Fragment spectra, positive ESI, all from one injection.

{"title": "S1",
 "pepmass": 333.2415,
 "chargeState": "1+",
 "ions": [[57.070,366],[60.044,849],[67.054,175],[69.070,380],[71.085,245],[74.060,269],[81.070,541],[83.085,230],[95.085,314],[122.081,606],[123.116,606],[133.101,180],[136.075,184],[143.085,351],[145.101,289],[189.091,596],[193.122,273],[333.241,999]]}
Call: The ion is C21H33O3+. Eluted at 6.3 min.
Peak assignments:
333.241 = C21H33O3+ precursor
193.122 = C12H17O2+ (loss of C9H16O)
189.091 = C12H13O2+ (loss of C9H20O)
145.101 = C11H13+ (loss of C10H20O3)
143.085 = C11H11+ (loss of C10H22O3)
133.101 = C10H13+
123.116 = C9H15+
95.085 = C7H11+
83.085 = C6H11+
81.070 = C6H9+
71.085 = C5H11+
69.070 = C5H9+
67.054 = C5H7+
57.070 = C4H9+

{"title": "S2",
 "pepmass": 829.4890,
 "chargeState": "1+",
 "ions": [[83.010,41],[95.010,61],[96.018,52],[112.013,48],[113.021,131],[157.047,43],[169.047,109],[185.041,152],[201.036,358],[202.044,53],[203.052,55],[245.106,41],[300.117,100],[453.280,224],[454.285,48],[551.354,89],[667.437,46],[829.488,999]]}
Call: Tentatively CCC(C)CC(C)CC(C)C(OC1OC(CO)C(O)C(O)C1O)C(C)C=C(C)C(O)C(C)C=C(C)C(O)C(C)C=C(C)C(=O)OC(CO)C(O)C(O)C(O)CO or a related isomer (C41H74O15, [M+Na]+). Likely class: Prenol lipids. Eluted at 6.3 min.
Peak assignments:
829.488 = C41H74NaO15+ precursor
667.437 = C35H64NaO10+ (loss of C6H10O5)
453.280 = C23H42NaO7+
203.052 = C6H12NaO6+
201.036 = C6H10NaO6+
185.041 = C6H10NaO5+
169.047 = C6H10NaO4+
157.047 = C5H10NaO4+
113.021 = C3H6NaO3+
95.010 = C3H4NaO2+
83.010 = C2H4NaO2+

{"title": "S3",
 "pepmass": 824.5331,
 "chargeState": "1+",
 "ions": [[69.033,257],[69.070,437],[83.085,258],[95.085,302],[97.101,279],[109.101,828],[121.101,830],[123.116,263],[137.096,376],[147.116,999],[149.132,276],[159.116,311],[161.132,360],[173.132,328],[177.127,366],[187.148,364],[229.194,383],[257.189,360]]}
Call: Tentatively CCC(C)CC(C)CC(C)C(OC1OC(CO)C(O)C(O)C1O)C(C)C=C(C)C(O)C(C)C=C(C)C(O)C(C)C=C(C)C(=O)OCC(O)C(O)C(O)C(O)CO or a related isomer (C41H74O15, [M+NH4]+). Eluted at 6.3 min.
Peak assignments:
257.189 = C18H25O+
229.194 = C17H25+
187.148 = C14H19+
177.127 = C12H17O+
173.132 = C13H17+
161.132 = C12H17+
159.116 = C12H15+
149.132 = C11H17+
147.116 = C11H15+
137.096 = C9H13O+
123.116 = C9H15+
109.101 = C8H13+
97.101 = C7H13+
95.085 = C7H11+
83.085 = C6H11+
69.070 = C5H9+
69.033 = C4H5O+

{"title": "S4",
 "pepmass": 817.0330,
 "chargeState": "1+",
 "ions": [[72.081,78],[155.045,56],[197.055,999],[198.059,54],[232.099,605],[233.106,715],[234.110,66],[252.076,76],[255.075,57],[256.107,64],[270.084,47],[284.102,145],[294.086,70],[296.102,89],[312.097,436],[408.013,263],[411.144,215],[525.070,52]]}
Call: Low-mass fragments fit 155.045 C6H7N2O3+, 72.081 C4H10N+. Formula: undetermined. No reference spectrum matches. Eluted at 6.3 min.

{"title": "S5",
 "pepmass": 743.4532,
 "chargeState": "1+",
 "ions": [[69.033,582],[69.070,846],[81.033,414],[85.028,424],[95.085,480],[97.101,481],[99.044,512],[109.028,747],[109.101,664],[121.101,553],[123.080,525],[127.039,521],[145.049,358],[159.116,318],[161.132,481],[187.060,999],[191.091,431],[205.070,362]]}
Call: Low-mass fragments fit 161.132 C12H17+, 159.116 C12H15+, 145.049 C6H9O4+, 127.039 C6H7O3+, 123.080 C8H11O+, 109.101 C8H13+, 109.028 C6H5O2+, 99.044 C5H7O2+, 97.101 C7H13+, 95.085 C7H11+, 85.028 C4H5O2+, 81.033 C5H5O+, 69.070 C5H9+, 69.033 C4H5O+. Formula: undetermined. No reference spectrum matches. Eluted at 6.3 min.

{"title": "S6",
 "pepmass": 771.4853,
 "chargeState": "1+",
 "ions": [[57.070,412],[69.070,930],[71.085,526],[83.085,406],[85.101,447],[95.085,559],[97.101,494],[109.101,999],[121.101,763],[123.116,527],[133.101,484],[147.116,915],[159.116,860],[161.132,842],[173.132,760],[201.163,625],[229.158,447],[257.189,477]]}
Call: Low-mass fragments fit 173.132 C13H17+, 161.132 C12H17+, 159.116 C12H15+, 147.116 C11H15+, 133.101 C10H13+, 123.116 C9H15+, 109.101 C8H13+, 97.101 C7H13+, 95.085 C7H11+, 85.101 C6H13+, 83.085 C6H11+, 71.085 C5H11+, 69.070 C5H9+, 57.070 C4H9+. Formula: undetermined. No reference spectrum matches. Eluted at 6.3 min.

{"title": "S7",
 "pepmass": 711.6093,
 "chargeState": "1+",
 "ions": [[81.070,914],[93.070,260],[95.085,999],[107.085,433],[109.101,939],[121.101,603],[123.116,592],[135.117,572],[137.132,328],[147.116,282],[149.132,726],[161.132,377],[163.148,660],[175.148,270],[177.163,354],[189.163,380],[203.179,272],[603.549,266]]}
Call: Low-mass fragments fit 163.148 C12H19+, 161.132 C12H17+, 149.132 C11H17+, 147.116 C11H15+, 137.132 C10H17+, 135.117 C10H15+, 123.116 C9H15+, 109.101 C8H13+, 107.085 C8H11+, 95.085 C7H11+, 93.070 C7H9+, 81.070 C6H9+. Formula: undetermined. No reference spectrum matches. Eluted at 6.3 min.

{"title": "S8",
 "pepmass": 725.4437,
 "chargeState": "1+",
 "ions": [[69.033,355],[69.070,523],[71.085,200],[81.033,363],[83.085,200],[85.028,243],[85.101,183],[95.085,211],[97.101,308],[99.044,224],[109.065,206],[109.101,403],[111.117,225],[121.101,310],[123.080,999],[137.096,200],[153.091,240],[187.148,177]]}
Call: Tentative composition C39H65O12+. Eluted at 6.3 min.
Peak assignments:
187.148 = C14H19+
153.091 = C9H13O2+
137.096 = C9H13O+
123.080 = C8H11O+
111.117 = C8H15+
109.101 = C8H13+
109.065 = C7H9O+
99.044 = C5H7O2+
97.101 = C7H13+
95.085 = C7H11+
85.101 = C6H13+
85.028 = C4H5O2+
83.085 = C6H11+
81.033 = C5H5O+
71.085 = C5H11+
69.070 = C5H9+
69.033 = C4H5O+

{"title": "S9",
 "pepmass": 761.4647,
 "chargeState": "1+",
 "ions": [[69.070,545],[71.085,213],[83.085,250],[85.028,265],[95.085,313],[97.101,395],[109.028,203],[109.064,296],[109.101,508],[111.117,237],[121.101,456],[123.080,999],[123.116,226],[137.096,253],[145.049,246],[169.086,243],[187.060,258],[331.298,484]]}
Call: Low-mass fragments fit 137.096 C9H13O+, 123.116 C9H15+, 123.080 C8H11O+, 111.117 C8H15+, 109.101 C8H13+, 109.064 C7H9O+, 109.028 C6H5O2+, 97.101 C7H13+, 95.085 C7H11+, 85.028 C4H5O2+, 83.085 C6H11+, 71.085 C5H11+, 69.070 C5H9+. Formula: undetermined. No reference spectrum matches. Eluted at 6.3 min.

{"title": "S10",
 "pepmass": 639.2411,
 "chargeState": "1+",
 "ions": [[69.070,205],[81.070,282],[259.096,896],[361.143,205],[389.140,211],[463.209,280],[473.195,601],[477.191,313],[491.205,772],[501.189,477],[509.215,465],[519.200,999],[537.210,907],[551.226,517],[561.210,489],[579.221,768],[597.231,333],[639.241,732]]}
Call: Tentatively CC(=O)OC1(C)C(=O)C2=COC3(C=C2C(=C2C(=O)C(C)(OC(C)=O)C(=O)C4=COC5(CCCC(C)O5)CC42)C1=O)CCCC(C)O3 (C34H38O12, [M+H]+). Eluted at 6.4 min.
Peak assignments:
639.241 = C34H39O12+ precursor
597.231 = C32H37O11+ (loss of C2H2O)
579.221 = C32H35O10+ (loss of C2H4O2)
561.210 = C32H33O9+ (loss of C2H6O3)
551.226 = C31H35O9+ (loss of C3H4O3)
537.210 = C30H33O9+ (loss of C4H6O3)
519.200 = C30H31O8+ (loss of C4H8O4)
509.215 = C29H33O8+ (loss of C5H6O4)
501.189 = C30H29O7+ (loss of C4H10O5)
491.205 = C29H31O7+ (loss of C5H8O5)
477.191 = C28H29O7+ (loss of C6H10O5)
473.195 = C29H29O6+ (loss of C5H10O6)
463.209 = C28H31O6+ (loss of C6H8O6)
361.143 = C23H21O4+
259.096 = C15H15O4+
81.070 = C6H9+
69.070 = C5H9+
Structure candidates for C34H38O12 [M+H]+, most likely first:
CC(=O)OC1(C)C(=O)C2=COC3(C=C2C(=C2C(=O)C(C)(OC(C)=O)C(=O)C4=COC5(CCCC(C)O5)CC42)C1=O)CCCC(C)O3 (0.70)
Cochliodone H, CC(=O)OC1(C)C(=O)C2=COC(CCCC(C)O)=CC2=C(C2=C3CC4(CCCC(C)O4)OC=C3C(=O)C(C)(OC(C)=O)C2=O)C1=O (0.05)
not listed (0.25)

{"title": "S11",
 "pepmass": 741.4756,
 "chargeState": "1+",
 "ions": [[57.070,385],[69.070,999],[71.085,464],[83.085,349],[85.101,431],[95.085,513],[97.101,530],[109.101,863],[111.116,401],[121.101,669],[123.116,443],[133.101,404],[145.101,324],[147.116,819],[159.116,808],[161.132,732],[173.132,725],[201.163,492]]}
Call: Ranked ion formulas (unconfirmed): C40H69O12+ (score 0.69, explains 100%). If right, neutral C40H68O12, [M+H]+. Under C40H69O12+: peaks explained: 201.163 C15H21+, 173.132 C13H17+, 161.132 C12H17+, 159.116 C12H15+, 147.116 C11H15+, 145.101 C11H13+, 133.101 C10H13+, 123.116 C9H15+, 111.116 C8H15+, 109.101 C8H13+, 97.101 C7H13+, 95.085 C7H11+, 85.101 C6H13+, 83.085 C6H11+, 71.085 C5H11+, 69.070 C5H9+, 57.070 C4H9+. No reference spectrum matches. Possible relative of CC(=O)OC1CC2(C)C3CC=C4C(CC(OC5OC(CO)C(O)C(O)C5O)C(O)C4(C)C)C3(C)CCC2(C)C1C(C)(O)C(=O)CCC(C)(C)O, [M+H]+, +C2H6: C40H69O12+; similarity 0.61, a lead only. Eluted at 6.4 min.

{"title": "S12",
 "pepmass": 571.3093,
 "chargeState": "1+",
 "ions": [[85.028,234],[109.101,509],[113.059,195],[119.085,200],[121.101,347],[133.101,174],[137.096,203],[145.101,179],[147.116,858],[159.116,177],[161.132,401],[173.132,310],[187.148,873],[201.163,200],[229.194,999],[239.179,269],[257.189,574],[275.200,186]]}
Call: Ion C29H47O11+, likely [M+H]+ of C29H46O11; structure open. Eluted at 6.4 min.
Peak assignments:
275.200 = C18H27O2+
257.189 = C18H25O+
239.179 = C18H23+
229.194 = C17H25+
201.163 = C15H21+
187.148 = C14H19+
173.132 = C13H17+
161.132 = C12H17+
159.116 = C12H15+
147.116 = C11H15+
145.101 = C11H13+
137.096 = C9H13O+
133.101 = C10H13+
119.085 = C9H11+
113.059 = C6H9O2+
109.101 = C8H13+
85.028 = C4H5O2+

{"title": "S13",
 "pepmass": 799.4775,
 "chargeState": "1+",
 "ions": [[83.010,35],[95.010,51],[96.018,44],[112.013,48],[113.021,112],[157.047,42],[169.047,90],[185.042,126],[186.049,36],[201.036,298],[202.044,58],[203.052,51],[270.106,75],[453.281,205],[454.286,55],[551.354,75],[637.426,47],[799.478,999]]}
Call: Tentative composition C40H72NaO14+. Eluted at 6.4 min.
Peak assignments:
799.478 = C40H72NaO14+ precursor
637.426 = C34H62NaO9+ (loss of C6H10O5)
453.281 = C23H42NaO7+
203.052 = C6H12NaO6+
201.036 = C6H10NaO6+
185.042 = C6H10NaO5+
169.047 = C6H10NaO4+
157.047 = C5H10NaO4+
113.021 = C3H6NaO3+
95.010 = C3H4NaO2+
83.010 = C2H4NaO2+
Structure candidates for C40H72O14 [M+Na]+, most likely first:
Roselipin 1B, CCC(C)CC(C)CC(C)C(OC1OC(CO)C(O)C(O)C1O)C(C)C=C(C)C(O)C(C)C=C(C)C(O)C(C)C=C(C)C(=O)OCC(O)C(O)C(O)CO (0.27)
CCC(C)CC(C)CC(C)C(OC1OC(CO)C(O)C(O)C1O)C(C)C=C(C)CC(C)(O)C=C(C)C(O)C(C)C=C(C)C(=O)OCC(O)C(O)C(O)CO (0.03)
not listed (0.70)

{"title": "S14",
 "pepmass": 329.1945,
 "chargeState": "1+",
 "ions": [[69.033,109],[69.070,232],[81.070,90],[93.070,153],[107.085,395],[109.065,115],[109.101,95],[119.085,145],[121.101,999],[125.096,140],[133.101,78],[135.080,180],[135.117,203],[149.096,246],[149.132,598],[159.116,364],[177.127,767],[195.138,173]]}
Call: Tentative composition C17H29O6+. Eluted at 6.4 min.
Peak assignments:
195.138 = C12H19O2+ (loss of C5H10O4)
177.127 = C12H17O+ (loss of C5H12O5)
159.116 = C12H15+ (loss of C5H14O6)
149.132 = C11H17+ (loss of C6H12O6)
149.096 = C10H13O+ (loss of C7H16O5)
135.117 = C10H15+ (loss of C7H14O6)
135.080 = C9H11O+ (loss of C8H18O5)
133.101 = C10H13+ (loss of C7H16O6)
125.096 = C8H13O+
119.085 = C9H11+
109.101 = C8H13+
109.065 = C7H9O+
107.085 = C8H11+
93.070 = C7H9+
81.070 = C6H9+
69.070 = C5H9+
69.033 = C4H5O+
Structure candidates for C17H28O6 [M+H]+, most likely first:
Cytospolide J, CC(=O)OCCCCCC1OC(=O)C(C)C(O)C=CCCC1O (0.12)
Cytospolide I, CC(=O)OC(C)CCCC1OC(=O)C(C)C(O)C=CCCC1O (0.07)
Cytospolide G, CC(=O)OC1C=CCCC(O)C(CCCC(C)O)OC(=O)C1C (0.03)
not listed (0.78)

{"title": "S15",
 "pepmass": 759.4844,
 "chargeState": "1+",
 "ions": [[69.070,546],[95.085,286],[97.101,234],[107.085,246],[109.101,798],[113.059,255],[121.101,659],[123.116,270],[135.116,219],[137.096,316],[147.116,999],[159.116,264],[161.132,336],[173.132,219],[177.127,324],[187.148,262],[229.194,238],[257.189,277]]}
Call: Low-mass fragments fit 173.132 C13H17+, 161.132 C12H17+, 159.116 C12H15+, 147.116 C11H15+, 137.096 C9H13O+, 135.116 C10H15+, 123.116 C9H15+, 113.059 C6H9O2+, 109.101 C8H13+, 107.085 C8H11+, 97.101 C7H13+, 95.085 C7H11+, 69.070 C5H9+. Formula: undetermined. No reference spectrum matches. Eluted at 6.4 min.

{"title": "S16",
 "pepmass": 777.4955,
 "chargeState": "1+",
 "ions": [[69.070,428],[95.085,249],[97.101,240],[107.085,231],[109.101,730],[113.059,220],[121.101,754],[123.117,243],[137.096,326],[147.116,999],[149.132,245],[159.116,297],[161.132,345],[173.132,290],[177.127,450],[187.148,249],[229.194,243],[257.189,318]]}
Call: Low-mass fragments fit 173.132 C13H17+, 161.132 C12H17+, 159.116 C12H15+, 149.132 C11H17+, 147.116 C11H15+, 137.096 C9H13O+, 123.117 C9H15+, 113.059 C6H9O2+, 109.101 C8H13+, 107.085 C8H11+, 97.101 C7H13+, 95.085 C7H11+, 69.070 C5H9+. Formula: undetermined. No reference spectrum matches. Eluted at 6.4 min.

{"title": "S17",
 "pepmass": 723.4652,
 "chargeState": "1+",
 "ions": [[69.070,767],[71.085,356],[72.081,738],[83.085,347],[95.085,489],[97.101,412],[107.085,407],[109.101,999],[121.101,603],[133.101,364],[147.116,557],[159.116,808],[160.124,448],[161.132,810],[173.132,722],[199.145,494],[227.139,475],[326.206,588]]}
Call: Low-mass fragments fit 173.132 C13H17+, 161.132 C12H17+, 159.116 C12H15+, 147.116 C11H15+, 133.101 C10H13+, 109.101 C8H13+, 107.085 C8H11+, 97.101 C7H13+, 95.085 C7H11+, 83.085 C6H11+, 72.081 C4H10N+, 71.085 C5H11+, 69.070 C5H9+. Formula: undetermined. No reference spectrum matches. Eluted at 6.4 min.

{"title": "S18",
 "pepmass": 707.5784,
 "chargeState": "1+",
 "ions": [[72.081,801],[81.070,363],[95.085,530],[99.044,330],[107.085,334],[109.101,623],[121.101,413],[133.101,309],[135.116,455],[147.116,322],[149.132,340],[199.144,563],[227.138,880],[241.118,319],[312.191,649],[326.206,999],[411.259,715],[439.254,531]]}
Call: Low-mass fragments fit 149.132 C11H17+, 147.116 C11H15+, 135.116 C10H15+, 133.101 C10H13+, 109.101 C8H13+, 107.085 C8H11+, 99.044 C5H7O2+, 95.085 C7H11+, 81.070 C6H9+, 72.081 C4H10N+. Formula: undetermined. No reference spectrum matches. Eluted at 6.4 min.

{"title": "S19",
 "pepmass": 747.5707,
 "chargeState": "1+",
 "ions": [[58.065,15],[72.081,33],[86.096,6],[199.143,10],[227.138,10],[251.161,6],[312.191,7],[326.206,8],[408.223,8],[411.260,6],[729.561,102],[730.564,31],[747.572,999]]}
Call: Tentative composition C40H79N2O10+. This ion alone may not settle the call. Eluted at 6.4 min.
Peak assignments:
747.572 = C40H79N2O10+ precursor
729.561 = C40H77N2O9+ (loss of H2O)
408.223 = C18H34NO9+
227.138 = C11H19N2O3+
199.143 = C10H19N2O2+
86.096 = C5H12N+
72.081 = C4H10N+
58.065 = C3H8N+

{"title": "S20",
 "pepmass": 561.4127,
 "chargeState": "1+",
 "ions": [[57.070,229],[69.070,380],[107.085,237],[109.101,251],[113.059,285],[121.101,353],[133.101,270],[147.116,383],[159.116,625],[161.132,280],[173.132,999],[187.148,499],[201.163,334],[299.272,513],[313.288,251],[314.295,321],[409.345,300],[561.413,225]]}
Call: Ion C34H57O6+, likely [M+H]+ of C34H56O6; structure open. Eluted at 6.4 min.
Peak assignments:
561.413 = C34H57O6+ precursor
409.345 = C29H45O+ (loss of C5H12O5)
314.295 = C23H38+•
313.288 = C23H37+
299.272 = C22H35+
201.163 = C15H21+
187.148 = C14H19+
173.132 = C13H17+
161.132 = C12H17+
159.116 = C12H15+
147.116 = C11H15+
133.101 = C10H13+
113.059 = C6H9O2+
109.101 = C8H13+
107.085 = C8H11+
69.070 = C5H9+
57.070 = C4H9+

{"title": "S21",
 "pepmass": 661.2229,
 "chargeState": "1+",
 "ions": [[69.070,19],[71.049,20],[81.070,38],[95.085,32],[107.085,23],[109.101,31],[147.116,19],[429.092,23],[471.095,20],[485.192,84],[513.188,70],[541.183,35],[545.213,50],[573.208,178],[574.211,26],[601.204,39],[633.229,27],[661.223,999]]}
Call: [M+Na]+ of C34H38O12, probably CC(=O)OC1(C)C(=O)C2=COC3(C=C2C(=C2C(=O)C(C)(OC(C)=O)C(=O)C4=COC5(CCCC(C)O5)CC42)C1=O)CCCC(C)O3. Eluted at 6.4 min.
Peak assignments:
661.223 = C34H38NaO12+ precursor
633.229 = C33H38NaO11+ (loss of CO)
573.208 = C31H34NaO9+ (loss of C3H4O3)
545.213 = C30H34NaO8+ (loss of C4H4O4)
485.192 = C28H30NaO6+ (loss of C6H8O6)
429.092 = C23H18NaO7+
147.116 = C11H15+
109.101 = C8H13+
107.085 = C8H11+
95.085 = C7H11+
81.070 = C6H9+
71.049 = C4H7O+
69.070 = C5H9+
Structure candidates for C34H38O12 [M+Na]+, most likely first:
CC(=O)OC1(C)C(=O)C2=COC3(C=C2C(=C2C(=O)C(C)(OC(C)=O)C(=O)C4=COC5(CCCC(C)O5)CC42)C1=O)CCCC(C)O3 (0.71)
not listed (0.29)

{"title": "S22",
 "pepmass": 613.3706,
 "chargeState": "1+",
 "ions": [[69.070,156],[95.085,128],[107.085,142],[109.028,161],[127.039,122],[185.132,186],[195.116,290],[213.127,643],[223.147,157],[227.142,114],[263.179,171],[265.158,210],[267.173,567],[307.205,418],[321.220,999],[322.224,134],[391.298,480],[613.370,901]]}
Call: Ranked ion formulas (unconfirmed): C36H53O8+ (score 0.64, explains 96%). If right, neutral C36H52O8, [M+H]+. Under C36H53O8+: assigned ions: 391.298 C28H39O+, 321.220 C23H29O+, 307.205 C22H27O+, 267.173 C19H23O+, 265.158 C19H21O+, 263.179 C20H23+, 227.142 C16H19O+, 223.147 C17H19+, 213.127 C15H17O+, 195.116 C15H15+, 185.132 C14H17+, 127.039 C6H7O3+, 109.028 C6H5O2+, 107.085 C8H11+, 95.085 C7H11+, 69.070 C5H9+. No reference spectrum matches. Eluted at 6.5 min.

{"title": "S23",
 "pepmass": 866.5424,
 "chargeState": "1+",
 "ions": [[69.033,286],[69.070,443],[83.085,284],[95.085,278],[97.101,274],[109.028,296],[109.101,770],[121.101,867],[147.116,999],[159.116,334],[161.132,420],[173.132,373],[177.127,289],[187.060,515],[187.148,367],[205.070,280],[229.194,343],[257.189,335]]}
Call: Tentative composition C43H80NO16+. Eluted at 6.5 min.
Peak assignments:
257.189 = C18H25O+
229.194 = C17H25+
205.070 = C8H13O6+
187.148 = C14H19+
187.060 = C8H11O5+
177.127 = C12H17O+
173.132 = C13H17+
161.132 = C12H17+
159.116 = C12H15+
147.116 = C11H15+
109.101 = C8H13+
109.028 = C6H5O2+
97.101 = C7H13+
95.085 = C7H11+
83.085 = C6H11+
69.070 = C5H9+
69.033 = C4H5O+
Structure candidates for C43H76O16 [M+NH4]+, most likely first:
CCC(C)CC(C)CC(C)C(OC1OC(COC(C)=O)C(O)C(O)C1O)C(C)C=C(C)C(O)C(C)C=C(C)C(O)C(C)C=C(C)C(=O)OCC(O)C(O)C(O)C(O)CO (0.08)
CCC(C)CC(C)CC(C)C(OC1OC(COC(C)=O)C(O)C(O)C1O)C(C)C=C(C)CC(C)(O)C=C(C)C(O)C(C)C=C(C)C(=O)OCC(O)C(O)C(O)C(O)CO (0.03)
not listed (0.89)

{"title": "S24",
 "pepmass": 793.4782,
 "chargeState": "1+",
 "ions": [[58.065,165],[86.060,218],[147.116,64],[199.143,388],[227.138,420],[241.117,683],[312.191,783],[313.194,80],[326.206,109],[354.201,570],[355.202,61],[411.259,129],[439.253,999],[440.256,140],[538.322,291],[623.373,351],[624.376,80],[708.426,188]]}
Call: Low-mass fragments fit 147.116 C11H15+, 86.060 C4H8NO+, 58.065 C3H8N+. Formula: undetermined. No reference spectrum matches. Eluted at 6.5 min.

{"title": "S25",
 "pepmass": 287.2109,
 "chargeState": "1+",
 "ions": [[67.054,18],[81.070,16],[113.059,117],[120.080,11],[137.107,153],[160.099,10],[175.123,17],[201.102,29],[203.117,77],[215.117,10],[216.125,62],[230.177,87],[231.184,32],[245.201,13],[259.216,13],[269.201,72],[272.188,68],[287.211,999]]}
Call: Ion C18H27N2O+, likely [M+H]+ of C18H26N2O; structure open. Eluted at 6.5 min.
Peak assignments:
287.211 = C18H27N2O+ precursor
272.188 = C17H24N2O+•
269.201 = C18H25N2+ (loss of H2O)
259.216 = C17H27N2+ (loss of CO)
245.201 = C16H25N2+ (loss of C2H2O)
231.184 = C15H23N2+ (loss of C3H4O)
230.177 = C15H22N2+•
216.125 = C13H16N2O+•
215.117 = C13H15N2O+ (loss of C5H12)
203.117 = C12H15N2O+ (loss of C6H12)
201.102 = C12H13N2O+ (loss of C6H14)
175.123 = C11H15N2+ (loss of C7H12O)
137.107 = C8H13N2+ (loss of C10H14O)
120.080 = C8H10N+ (loss of C10H17NO)
81.070 = C6H9+
67.054 = C5H7+

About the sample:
Organism: Alternaria
Instrument: Q Exactive
Material: fungal culture extract
Method: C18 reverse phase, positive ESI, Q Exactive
Extract: ethyl acetate
Time: 3 weeks
Data set: Chemical and Genetic Fungal Diversity
Tags: LCMS, ALTERNARIA
Repository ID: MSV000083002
